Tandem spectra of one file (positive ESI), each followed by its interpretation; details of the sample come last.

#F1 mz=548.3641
83.049 <539> C5H7O+, 86.906 <33>, 87.044 <289> C4H7O2+, 89.060 <999> C4H9O2+, 99.044 <98> C5H7O2+,
101.060 <43> C5H9O2+, 103.039 <142> C4H7O3+, 103.049 <33>, 109.065 <36>, 113.060 <169> C6H9O2+,
116.892 <33>, 117.054 <73> C5H9O3+, 127.075 <193> C7H11O2+, 131.070 <44> C6H11O3+, 133.086 <590> C6H13O3+,
141.090 <69> C8H13O2+, 157.086 <58> C8H13O3+, 175.097 <47> C8H15O4+, 177.113 <178> C8H17O4+, 446.271 <38>,
464.746 <40>, 503.306 <158> C22H47O12+ loss of C2H7N, 548.362 <121> precursor
Call: Ion C24H54NO12+, likely [M+NH4]+ of C24H50O12; structure open. Class: Organooxygen compounds. (p = 0.89). RT 167 s.

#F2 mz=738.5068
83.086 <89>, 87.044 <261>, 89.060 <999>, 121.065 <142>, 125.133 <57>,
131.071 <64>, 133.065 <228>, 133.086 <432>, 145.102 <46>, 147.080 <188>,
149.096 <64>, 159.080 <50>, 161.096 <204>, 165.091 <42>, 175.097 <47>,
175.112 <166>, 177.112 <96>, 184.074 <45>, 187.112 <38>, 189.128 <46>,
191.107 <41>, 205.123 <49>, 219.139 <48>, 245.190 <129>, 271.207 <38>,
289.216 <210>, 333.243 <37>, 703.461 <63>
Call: By mass alone: 149.096 C10H13O+, 133.086 C6H13O3+, 131.071 C6H11O3+, 125.133 C9H17+, 89.060 C4H9O2+, 87.044 C4H7O2+, 83.086 C6H11+. Commonly read as 133.086 (polyethylene glycol unit), 89.060 (polyethylene glycol unit), though other structures fit. RT 291 s.

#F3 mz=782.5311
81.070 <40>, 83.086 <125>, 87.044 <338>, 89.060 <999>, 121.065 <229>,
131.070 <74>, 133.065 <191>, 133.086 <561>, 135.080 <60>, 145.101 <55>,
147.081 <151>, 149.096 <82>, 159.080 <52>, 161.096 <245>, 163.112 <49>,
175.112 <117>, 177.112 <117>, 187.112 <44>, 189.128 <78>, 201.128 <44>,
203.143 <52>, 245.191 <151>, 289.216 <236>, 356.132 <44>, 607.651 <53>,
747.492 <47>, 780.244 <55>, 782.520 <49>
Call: By mass alone: 149.096 C10H13O+, 145.101 C11H13+, 133.086 C6H13O3+, 131.070 C6H11O3+, 121.065 C8H9O+, 89.060 C4H9O2+, 87.044 C4H7O2+, 83.086 C6H11+. Commonly read as 133.086 (polyethylene glycol unit), 89.060 (polyethylene glycol unit), though other structures fit. RT 292 s.

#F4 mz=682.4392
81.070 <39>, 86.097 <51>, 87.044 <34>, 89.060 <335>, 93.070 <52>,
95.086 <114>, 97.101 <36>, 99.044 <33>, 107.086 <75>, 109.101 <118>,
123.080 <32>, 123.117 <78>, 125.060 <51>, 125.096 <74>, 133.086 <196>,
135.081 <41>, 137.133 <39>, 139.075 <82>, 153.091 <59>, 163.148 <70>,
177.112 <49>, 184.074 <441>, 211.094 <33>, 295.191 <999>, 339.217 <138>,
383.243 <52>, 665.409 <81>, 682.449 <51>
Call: By mass alone: 163.148 C12H19+, 133.086 C6H13O3+, 125.096 C8H13O+, 125.060 C7H9O2+, 123.117 C9H15+, 109.101 C8H13+, 107.086 C8H11+, 95.086 C7H11+, 93.070 C7H9+, 89.060 C4H9O2+, 86.097 C5H12N+. Commonly read as 133.086 (polyethylene glycol unit), 89.060 (polyethylene glycol unit), though other structures fit. RT 303 s.

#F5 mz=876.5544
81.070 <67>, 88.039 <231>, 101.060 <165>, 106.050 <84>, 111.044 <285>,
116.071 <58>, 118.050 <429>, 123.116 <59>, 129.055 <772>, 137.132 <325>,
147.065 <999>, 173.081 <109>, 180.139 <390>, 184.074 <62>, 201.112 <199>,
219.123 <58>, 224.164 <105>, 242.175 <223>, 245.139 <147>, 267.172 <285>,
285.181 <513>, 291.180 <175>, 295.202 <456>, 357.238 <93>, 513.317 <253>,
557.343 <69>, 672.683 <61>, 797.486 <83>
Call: By mass alone: 137.132 C10H17+, 129.055 C6H9O3+, 123.116 C9H15+, 118.050 C4H8NO3+, 116.071 C5H10NO2+, 111.044 C6H7O2+, 106.050 C3H8NO3+, 101.060 C5H9O2+, 88.039 C3H6NO2+, 81.070 C6H9+. RT 313 s.

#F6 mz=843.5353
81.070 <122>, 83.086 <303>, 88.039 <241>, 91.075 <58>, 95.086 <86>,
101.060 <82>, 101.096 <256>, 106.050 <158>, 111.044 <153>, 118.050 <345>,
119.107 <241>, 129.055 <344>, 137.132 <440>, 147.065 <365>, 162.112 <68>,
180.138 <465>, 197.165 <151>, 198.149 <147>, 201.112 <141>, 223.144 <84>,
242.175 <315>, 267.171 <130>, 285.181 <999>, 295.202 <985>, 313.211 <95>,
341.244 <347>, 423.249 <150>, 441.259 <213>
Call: By mass alone: 137.132 C10H17+, 129.055 C6H9O3+, 119.107 C6H15O2+, 118.050 C4H8NO3+, 111.044 C6H7O2+, 106.050 C3H8NO3+, 101.096 C6H13O+, 101.060 C5H9O2+, 95.086 C7H11+, 91.075 C4H11O2+, 88.039 C3H6NO2+, 83.086 C6H11+, 81.070 C6H9+. RT 328 s.

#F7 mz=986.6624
85.101 <59> C6H13+, 87.044 <475> C4H7O2+, 89.060 <999> C4H9O2+, 113.060 <22>, 121.065 <37>,
131.070 <85> C6H11O3+, 133.086 <422> C6H13O3+, 147.064 <20>, 147.080 <48> C10H11O+, 163.112 <20>,
175.097 <51> C8H15O4+, 177.113 <103> C8H17O4+, 193.121 <20>, 381.743 <20>, 388.043 <25>,
579.396 <20>, 589.712 <21>, 693.210 <23>
Call: Ion formula probably C49H96NO18+. (p = 0.70). RT 349 s.
Candidates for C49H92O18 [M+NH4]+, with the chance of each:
CCCCCCCCCc1ccc(OCCOCCOCCOCCOCCOCCOCCOCCOCCOCCOCCOCCOCCOCCOCCOCCOCCO)cc1 0.41
other 0.59

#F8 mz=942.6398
85.101 <38>, 87.044 <487> C4H7O2+, 89.060 <999> C4H9O2+, 113.060 <27>, 117.091 <21>,
121.065 <27>, 131.070 <82> C6H11O3+, 133.086 <520> C6H13O3+, 147.080 <46> C10H11O+, 165.090 <20>,
175.097 <81> C8H15O4+, 177.112 <106> C8H17O4+, 221.139 <27>, 273.220 <23>
Call: [M+NH4]+ of C47H88O17; a weak lead is CCCCCCCCCc1ccc(OCCOCCOCCOCCOCCOCCOCCOCCOCCOCCOCCOCCOCCOCCOCCOCCO)cc1 or something close to it. (p = 0.52). RT 349 s.
Candidates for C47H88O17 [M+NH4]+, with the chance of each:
CCCCCCCCCc1ccc(OCCOCCOCCOCCOCCOCCOCCOCCOCCOCCOCCOCCOCCOCCOCCOCCO)cc1 0.37
CCCCCCC(C)(C)c1ccc(OCCOCCOCCOCCOCCOCCOCCOCCOCCOCCOCCOCCOCCOCCOCCOCCO)cc1 0.07
CCCCCC(C)(CC)c1ccc(OCCOCCOCCOCCOCCOCCOCCOCCOCCOCCOCCOCCOCCOCCOCCOCCO)cc1 0.06
CCCC(C)(CC(C)C)c1ccc(OCCOCCOCCOCCOCCOCCOCCOCCOCCOCCOCCOCCOCCOCCOCCOCCO)cc1 0.06
other 0.44

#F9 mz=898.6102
85.101 <43> C6H13+, 87.044 <445> C4H7O2+, 89.060 <999> C4H9O2+, 107.070 <21>, 117.091 <22>,
121.065 <23>, 131.070 <122> C6H11O3+, 133.086 <606> C6H13O3+, 147.080 <27>, 149.096 <28>,
175.096 <57> C8H15O4+, 177.112 <141> C8H17O4+, 209.117 <24>, 221.139 <20>, 273.221 <24>
Call: [M+NH4]+ of C45H84O16; a weak lead is CCCCCCCCCc1ccc(OCCOCCOCCOCCOCCOCCOCCOCCOCCOCCOCCOCCOCCOCCOCCO)cc1 or something close to it. (p = 0.52). RT 350 s.
Candidates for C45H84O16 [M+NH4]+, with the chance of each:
CCCCCCCCCc1ccc(OCCOCCOCCOCCOCCOCCOCCOCCOCCOCCOCCOCCOCCOCCOCCO)cc1 0.39
CCC(C)CCC(CC)c1ccc(OCCOCCOCCOCCOCCOCCOCCOCCOCCOCCOCCOCCOCCOCCOCCO)cc1 0.04
other 0.57

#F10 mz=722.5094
85.101 <55> C6H13+, 87.044 <300> C4H7O2+, 89.060 <999> C4H9O2+, 121.065 <35>, 131.070 <60> C6H11O3+,
133.086 <584> C6H13O3+, 147.080 <50> C10H11O+, 149.096 <35>, 175.096 <34>, 177.112 <131> C8H17O4+,
209.117 <48> C12H17O3+, 219.123 <20>, 273.222 <23>
Call: [M+NH4]+ of C37H68O12; a weak lead is CCCCCCCCCc1ccc(OCCOCCOCCOCCOCCOCCOCCOCCOCCOCCOCCO)cc1 or something close to it. (p = 0.52). RT 350 s.
Candidates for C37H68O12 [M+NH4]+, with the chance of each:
CCCCCCCCCc1ccc(OCCOCCOCCOCCOCCOCCOCCOCCOCCOCCOCCO)cc1 0.34
CCCCCCC(C)(C)c1ccc(OCCOCCOCCOCCOCCOCCOCCOCCOCCOCCOCCO)cc1 0.09
CCC(C)CCC(CC)c1ccc(OCCOCCOCCOCCOCCOCCOCCOCCOCCOCCOCCO)cc1 0.04
other 0.53

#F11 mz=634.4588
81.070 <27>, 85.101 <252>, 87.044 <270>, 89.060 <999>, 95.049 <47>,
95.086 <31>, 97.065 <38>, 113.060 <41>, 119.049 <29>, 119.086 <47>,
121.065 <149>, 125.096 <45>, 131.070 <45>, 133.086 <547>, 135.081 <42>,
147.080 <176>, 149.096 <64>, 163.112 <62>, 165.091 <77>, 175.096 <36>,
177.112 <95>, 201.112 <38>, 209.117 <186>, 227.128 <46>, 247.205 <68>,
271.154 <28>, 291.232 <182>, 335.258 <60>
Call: By mass alone: 163.112 C11H15O+, 149.096 C10H13O+, 133.086 C6H13O3+, 121.065 C8H9O+, 89.060 C4H9O2+, 87.044 C4H7O2+, 85.101 C6H13+. Commonly read as 133.086 (polyethylene glycol unit), 89.060 (polyethylene glycol unit), though other structures fit. RT 354 s.

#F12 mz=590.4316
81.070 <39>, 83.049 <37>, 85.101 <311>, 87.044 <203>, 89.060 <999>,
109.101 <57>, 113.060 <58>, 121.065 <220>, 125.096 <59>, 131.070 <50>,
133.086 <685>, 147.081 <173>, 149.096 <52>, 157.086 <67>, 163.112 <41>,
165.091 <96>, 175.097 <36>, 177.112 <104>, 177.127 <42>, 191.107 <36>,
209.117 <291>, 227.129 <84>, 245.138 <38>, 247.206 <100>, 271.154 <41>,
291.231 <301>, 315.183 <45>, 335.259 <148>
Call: By mass alone: 149.096 C10H13O+, 133.086 C6H13O3+, 131.070 C6H11O3+, 125.096 C8H13O+, 121.065 C8H9O+, 113.060 C6H9O2+, 109.101 C8H13+, 89.060 C4H9O2+, 87.044 C4H7O2+, 85.101 C6H13+. Commonly read as 133.086 (polyethylene glycol unit), 89.060 (polyethylene glycol unit), though other structures fit. RT 354 s.

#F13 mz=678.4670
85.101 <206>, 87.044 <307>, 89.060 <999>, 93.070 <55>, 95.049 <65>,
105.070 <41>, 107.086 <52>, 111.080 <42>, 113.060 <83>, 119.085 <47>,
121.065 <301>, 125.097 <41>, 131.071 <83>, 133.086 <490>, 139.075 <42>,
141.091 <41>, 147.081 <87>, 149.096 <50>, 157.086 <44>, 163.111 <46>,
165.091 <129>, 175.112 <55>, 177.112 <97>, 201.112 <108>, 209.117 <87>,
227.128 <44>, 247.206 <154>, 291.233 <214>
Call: By mass alone: 133.086 C6H13O3+, 131.071 C6H11O3+, 121.065 C8H9O+, 113.060 C6H9O2+, 107.086 C8H11+, 95.049 C6H7O+, 93.070 C7H9+, 89.060 C4H9O2+, 87.044 C4H7O2+, 85.101 C6H13+. Commonly read as 133.086 (polyethylene glycol unit), 89.060 (polyethylene glycol unit), though other structures fit. RT 356 s.

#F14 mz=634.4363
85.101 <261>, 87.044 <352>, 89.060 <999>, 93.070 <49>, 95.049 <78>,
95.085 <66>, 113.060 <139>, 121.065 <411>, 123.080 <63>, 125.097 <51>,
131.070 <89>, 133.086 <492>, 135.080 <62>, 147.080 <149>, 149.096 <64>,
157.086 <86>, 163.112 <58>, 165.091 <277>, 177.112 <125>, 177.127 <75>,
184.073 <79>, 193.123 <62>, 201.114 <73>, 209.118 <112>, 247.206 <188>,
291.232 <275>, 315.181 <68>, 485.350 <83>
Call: By mass alone: 163.112 C11H15O+, 149.096 C10H13O+, 135.080 C9H11O+, 133.086 C6H13O3+, 131.070 C6H11O3+, 123.080 C8H11O+, 113.060 C6H9O2+, 95.085 C7H11+, 89.060 C4H9O2+, 87.044 C4H7O2+, 85.101 C6H13+. Commonly read as 133.086 (polyethylene glycol unit), 89.060 (polyethylene glycol unit), though other structures fit. Formula candidates: C33H64NO8S+ (score 0.14, explains 97%). RT 357 s.

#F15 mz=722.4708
85.101 <180> C6H13+, 87.044 <579> C4H7O2+, 89.060 <999> C4H9O2+, 93.070 <61> C7H9+, 103.039 <219> C4H7O3+,
107.070 <77> C4H11O3+, 107.086 <90> C8H11+, 109.101 <71> C8H13+, 113.060 <177> C6H9O2+, 119.086 <67> C9H11+,
121.065 <344> C8H9O+, 125.096 <63> C8H13O+, 131.070 <167> C6H11O3+, 133.086 <497> C6H13O3+, 135.081 <59> C9H11O+,
147.080 <199> C10H11O+, 149.096 <78> C10H13O+, 157.086 <122> C8H13O3+, 165.091 <178> C10H13O2+, 175.096 <57> C8H15O4+,
177.112 <129> C8H17O4+, 203.091 <63> C9H15O5+, 209.117 <83> C12H17O3+, 247.206 <291> C17H27O+, 291.232 <325> C19H31O2+,
335.258 <68> C21H35O3+, 641.422 <83>, 722.481 <260>
Call: Ion C36H68NO13+, likely [M+NH4]+ of C36H64O13; structure open. A better scan would help confirm this. (p = 0.83). RT 360 s.
Candidates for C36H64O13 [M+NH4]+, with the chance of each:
CC(C)(C)CC(C)(C)c1ccc(OCCOCCOCCOCCOCCOCCOCCOCCOCCOCCOCC(=O)O)cc1 0.39
CCCCCCCCc1ccc(OCCOCCOCCOCCOCCOCCOCCOCCOCCOCCOCC(=O)O)cc1 0.22
other 0.39

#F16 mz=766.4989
85.101 <159> C6H13+, 87.044 <688> C4H7O2+, 89.060 <999> C4H9O2+, 93.070 <105> C7H9+, 95.049 <96> C6H7O+,
99.044 <65> C5H7O2+, 103.039 <89> C4H7O3+, 107.086 <81> C8H11+, 109.065 <53> C7H9O+, 109.101 <48> C8H13+,
113.060 <296> C6H9O2+, 115.039 <47> C5H7O3+, 119.086 <75> C9H11+, 121.065 <365> C8H9O+, 131.070 <114> C6H11O3+,
133.086 <456> C6H13O3+, 135.081 <91> C9H11O+, 145.101 <60> C11H13+, 147.080 <168> C10H11O+, 149.096 <71> C10H13O+,
157.086 <132> C8H13O3+, 161.096 <60> C11H13O+, 163.112 <74> C11H15O+, 165.091 <176> C10H13O2+, 177.113 <94> C8H17O4+,
209.117 <56> C12H17O3+, 247.206 <310> C17H27O+, 291.232 <239> C19H31O2+
Call: Ion C38H72NO14+, likely [M+NH4]+ of C38H68O14; structure open. A better scan would help confirm this. (p = 0.82). RT 360 s.
Candidates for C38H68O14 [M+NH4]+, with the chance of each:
CCCCCCCCc1ccc(OCCOCCOCCOCCOCCOCCOCCOCCOCCOCCOCCOCC(=O)O)cc1 0.13
CC(C)(C)CC(C)(C)c1ccc(OCCOCCOCCOCCOCCOCCOCCOCCOCCOCCOCCOCC(=O)O)cc1 (in silico) 0.13
other 0.74

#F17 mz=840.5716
87.044 <332> C4H7O2+, 89.060 <999> C4H9O2+, 91.054 <86> C7H7+, 99.044 <73> C5H7O2+, 107.086 <68> C8H11+,
119.086 <58> C9H11+, 121.065 <173> C8H9O+, 131.070 <108> C6H11O3+, 133.086 <577> C6H13O3+, 135.080 <80> C9H11O+,
145.101 <63> C11H13+, 147.081 <192> C10H11O+, 149.097 <83> C10H13O+, 163.112 <80> C11H15O+, 165.091 <126> C10H13O2+,
177.112 <104> C8H17O4+, 184.074 <74>, 191.106 <56> C12H15O2+, 223.101 <47>, 233.190 <355> C16H25O+,
247.209 <52>, 252.934 <60>, 256.892 <54>, 275.236 <80> C19H31O+, 277.217 <302> C18H29O2+,
545.436 <64>, 840.569 <72> precursor
Call: Ion C42H82NO15+, likely [M+NH4]+ of C42H78O15; structure open. (p = 0.71). RT 361 s.
Candidates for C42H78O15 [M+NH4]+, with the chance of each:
Triton X-100.14, CC(C)(C)CC(C)(C)c1ccc(OCCOCCOCCOCCOCCOCCOCCOCCOCCOCCOCCOCCOCCOCCO)cc1 0.30
CCCCCCCCc1ccc(OCCOCCOCCOCCOCCOCCOCCOCCOCCOCCOCCOCCOCCOCCO)cc1 0.15
other 0.55

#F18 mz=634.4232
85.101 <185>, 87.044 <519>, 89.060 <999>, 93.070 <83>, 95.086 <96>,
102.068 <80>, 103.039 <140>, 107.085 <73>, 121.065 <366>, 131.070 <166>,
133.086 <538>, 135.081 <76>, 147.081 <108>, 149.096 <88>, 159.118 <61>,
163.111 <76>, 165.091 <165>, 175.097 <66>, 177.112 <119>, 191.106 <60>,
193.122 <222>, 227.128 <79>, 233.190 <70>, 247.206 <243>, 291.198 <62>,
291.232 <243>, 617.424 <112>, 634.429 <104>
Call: By mass alone: 159.118 C12H15+, 149.096 C10H13O+, 135.081 C9H11O+, 133.086 C6H13O3+, 131.070 C6H11O3+, 121.065 C8H9O+, 107.085 C8H11+, 103.039 C4H7O3+, 95.086 C7H11+, 93.070 C7H9+, 89.060 C4H9O2+, 87.044 C4H7O2+, 85.101 C6H13+. Commonly read as 133.086 (polyethylene glycol unit), 89.060 (polyethylene glycol unit), though other structures fit. RT 362 s.

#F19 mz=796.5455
81.070 <45> C6H9+, 87.044 <335> C4H7O2+, 89.060 <999> C4H9O2+, 91.054 <46> C7H7+, 99.044 <84> C5H7O2+,
107.085 <78> C8H11+, 109.101 <49> C8H13+, 119.085 <54> C9H11+, 121.065 <109> C8H9O+, 125.096 <62> C8H13O+,
131.070 <50> C6H11O3+, 131.085 <65> C10H11+, 133.086 <574> C6H13O3+, 135.080 <54> C9H11O+, 147.080 <104> C10H11O+,
149.096 <82> C10H13O+, 159.117 <51> C12H15+, 163.112 <93> C11H15O+, 165.091 <84> C10H13O2+, 177.113 <136> C8H17O4+,
177.127 <55> C12H17O+, 184.072 <47>, 191.107 <71> C12H15O2+, 203.156 <45>, 233.190 <235> C16H25O+,
277.216 <238> C18H29O2+, 321.246 <79>, 609.982 <53>
Call: [M+NH4]+ of C40H74O14; a weak lead is Triton X-100.13, CC(C)(C)CC(C)(C)c1ccc(OCCOCCOCCOCCOCCOCCOCCOCCOCCOCCOCCOCCOCCO)cc1 or something close to it. (p = 0.51). RT 363 s.
Candidates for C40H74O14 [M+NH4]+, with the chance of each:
Triton X-100.13, CC(C)(C)CC(C)(C)c1ccc(OCCOCCOCCOCCOCCOCCOCCOCCOCCOCCOCCOCCOCCO)cc1 0.33
CCCCCCCCc1ccc(OCCOCCOCCOCCOCCOCCOCCOCCOCCOCCOCCOCCOCCO)cc1 0.17
other 0.50

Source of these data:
Source given for the study: Homo sapiens
Mass spectrometer: Q Exactive
Extract: ethanol
Setting: house
Material: surface swab
Data set: Homechem LCMS data
